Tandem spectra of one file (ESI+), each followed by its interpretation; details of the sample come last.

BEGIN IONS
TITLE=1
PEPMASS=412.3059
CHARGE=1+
151.1120 100 C10H15O+
193.1225 82 C12H17O2+
121.1013 75
167.1070 72 C10H15O2+
149.0964 56 C10H13O+
133.1013 55
123.0805 55
175.1118 43 C12H15O+
93.0700 38 C7H9+
107.0856 34 C8H11+
109.0650 33 C7H9O+
99.0442 31 C5H7O2+
81.0702 30 C6H9+
113.0598 28 C6H9O2+
END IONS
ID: Ion C23H42NO5+, likely [M+NH4]+ of C23H38O5; structure open. Retention time: 9.2 min.

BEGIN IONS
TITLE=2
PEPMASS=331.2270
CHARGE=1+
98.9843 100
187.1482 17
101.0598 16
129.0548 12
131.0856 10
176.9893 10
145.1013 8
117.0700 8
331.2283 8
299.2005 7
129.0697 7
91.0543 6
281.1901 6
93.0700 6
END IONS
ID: Composition C21H31O3+; not identified further. Some main peaks are unassigned, so the spectrum may be mixed. Retention time: 9.2 min.

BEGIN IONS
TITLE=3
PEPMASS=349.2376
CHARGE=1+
331.1909 100
163.1120 83 C11H15O+ loss of C10H18O3
271.1695 37 C18H23O2+ loss of C3H10O2
121.1013 36
145.1013 31 C11H13+
93.0700 30 C7H9+
123.0806 28
131.0857 28
105.0699 25 C8H9+
81.0701 25 C6H9+
107.0857 25 C8H11+
95.0856 24 C7H11+
119.0857 24 C9H11+
117.0699 23 C9H9+
END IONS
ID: Composition C21H33O4+; not identified further. Retention time: 9.2 min.

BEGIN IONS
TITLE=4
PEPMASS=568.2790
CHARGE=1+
233.1903 100 C16H25O+
215.1797 98 C16H23+
135.1169 54 C10H15+
149.1326 40 C11H17+
121.1013 27
93.0700 26 C7H9+
81.0701 22 C6H9+
159.1170 21 C12H15+
173.1326 19 C13H17+
133.1013 18
147.1169 18 C11H15+
131.0856 18
107.0856 18 C8H11+
325.2379 17 C19H33O4+
END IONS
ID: A weak lead: SQMG 16:3, C25H42O11S, [M+NH4]+. Retention time: 9.4 min.

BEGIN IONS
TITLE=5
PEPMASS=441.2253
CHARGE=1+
233.1152 100 C12H18NaO3+
231.0995 85 C12H16NaO3+
441.2260 82 C24H34NaO6+ (precursor)
123.0805 48
169.0862 16 C9H13O3+
121.1013 13
139.0755 12 C8H11O2+
101.0599 10 C5H9O2+
131.0857 7
109.0650 7 C7H9O+
97.0648 5 C6H9O+
141.0910 5 C8H13O2+
149.0961 5 C10H13O+
109.1013 5 C8H13+
END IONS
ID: Ion C24H34NaO6+, likely [M+Na]+ of C24H34O6; structure open. Retention time: 9.5 min.

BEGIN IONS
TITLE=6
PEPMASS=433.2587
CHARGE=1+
131.0857 100
149.0963 94 C10H13O+
223.1331 75 C13H19O3+
145.1013 59 C11H13+
191.1068 42 C12H15O2+
163.1119 34 C11H15O+
205.1225 31 C13H17O2+
433.2590 22 C25H37O6+ (precursor)
107.0856 21 C8H11+
121.1013 20
119.0856 17 C9H11+
105.0700 17 C8H9+
93.0700 16 C7H9+
133.1013 16
END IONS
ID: Ion C25H37O6+, likely [M+H]+ of C25H36O6; structure open. Retention time: 9.7 min.

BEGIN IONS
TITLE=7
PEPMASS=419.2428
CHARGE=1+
131.0856 100
209.1174 90 C12H17O3+
149.0963 81 C10H13O+
419.2404 43 C24H35O6+ (precursor)
191.1068 41 C12H15O2+
145.1013 33 C11H13+
133.1013 31
151.1119 31 C10H15O+
163.1119 27 C11H15O+
121.0649 27 C8H9O+
107.0856 26 C8H11+
167.1069 25 C10H15O2+
105.0700 21 C8H9+
93.0700 21 C7H9+
END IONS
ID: Ion C24H35O6+, likely [M+H]+ of C24H34O6; structure open. Retention time: 9.7 min.

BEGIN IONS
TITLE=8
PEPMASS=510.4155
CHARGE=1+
251.0917 100
510.4162 94 C30H56NO5+ (precursor)
256.2639 62 C16H34NO+
177.0548 53 C10H9O3+
123.0806 27
151.1119 23 C10H15O+
133.1014 21
193.1225 20 C12H17O2+
121.1014 20
149.0962 19 C10H13O+
163.0755 15 C10H11O2+
175.1121 15 C12H15O+
109.1015 15 C8H13+
131.0856 14
END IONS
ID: Tentative composition C30H56NO5+. Retention time: 9.9 min.

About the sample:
Organism: Pseudo-nitzschia cuspidata
Acquired on: Q Exactive
Run details: treatment: jasmonic acid; method: Q Exactive
Study: 220420 PcuspJA EnvMetabOrbi
Repository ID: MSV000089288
